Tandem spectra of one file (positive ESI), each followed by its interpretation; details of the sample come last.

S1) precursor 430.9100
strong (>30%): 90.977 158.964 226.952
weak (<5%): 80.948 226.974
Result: Reads as inorganic or metal-containing ion. Eluted at 15 s.

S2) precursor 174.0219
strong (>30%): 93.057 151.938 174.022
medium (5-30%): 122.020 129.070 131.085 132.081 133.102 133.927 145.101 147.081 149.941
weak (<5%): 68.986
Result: No annotation. Eluted at 25 s.

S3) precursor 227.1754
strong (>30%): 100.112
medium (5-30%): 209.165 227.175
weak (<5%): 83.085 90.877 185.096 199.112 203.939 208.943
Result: Likely formula C12H22N2O2 ([M+H]+, ion C12H23N2O2+). Eluted at 36 s.
Peak formulas, by exact mass: 100.112 C6H14N+ | 209.165 C12H21N2O+ | 227.175 C12H23N2O2+ (precursor)
Candidates for C12H22N2O2 [M+H]+, with the chance of each: 1,8-diazacyclotetradecane-2,7-dione, O=C1CCCCC(=O)NCCCCCCN1 (0.37) | none of these (0.63)

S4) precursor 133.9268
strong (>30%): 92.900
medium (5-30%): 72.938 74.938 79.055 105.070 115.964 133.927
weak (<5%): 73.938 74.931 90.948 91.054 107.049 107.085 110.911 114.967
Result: Reads as inorganic or metal-containing ion. Eluted at 41 s.

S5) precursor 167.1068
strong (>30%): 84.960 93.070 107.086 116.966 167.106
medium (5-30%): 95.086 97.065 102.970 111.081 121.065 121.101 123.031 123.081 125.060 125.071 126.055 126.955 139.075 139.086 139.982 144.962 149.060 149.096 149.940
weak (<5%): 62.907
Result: Best ion formula, uncertain: C10H15O2+. The call may need more than this one scan. Eluted at 42 s.

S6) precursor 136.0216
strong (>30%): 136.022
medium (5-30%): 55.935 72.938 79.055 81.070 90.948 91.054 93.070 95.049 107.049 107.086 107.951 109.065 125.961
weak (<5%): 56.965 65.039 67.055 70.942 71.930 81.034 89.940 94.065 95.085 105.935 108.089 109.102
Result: Best ion formula, uncertain: C7H6NS+. The call may need more than this one scan. Eluted at 48 s.

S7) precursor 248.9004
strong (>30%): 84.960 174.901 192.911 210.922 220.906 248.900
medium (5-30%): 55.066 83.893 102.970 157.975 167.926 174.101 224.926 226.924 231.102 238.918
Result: Reads as inorganic or metal-containing ion. Eluted at 66 s.

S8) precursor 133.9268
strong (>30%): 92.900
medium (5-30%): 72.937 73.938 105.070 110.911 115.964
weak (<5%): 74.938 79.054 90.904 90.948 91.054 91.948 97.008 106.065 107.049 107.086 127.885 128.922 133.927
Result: Reads as inorganic or metal-containing ion. Eluted at 86 s.

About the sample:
Acquired on: Q Exactive
Study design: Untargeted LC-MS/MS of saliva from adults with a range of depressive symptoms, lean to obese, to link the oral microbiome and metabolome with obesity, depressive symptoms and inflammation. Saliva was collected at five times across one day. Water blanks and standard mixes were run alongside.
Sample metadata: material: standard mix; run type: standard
Dataset: SEED - Saliva Dataset
Tags: saliva, human, SEED
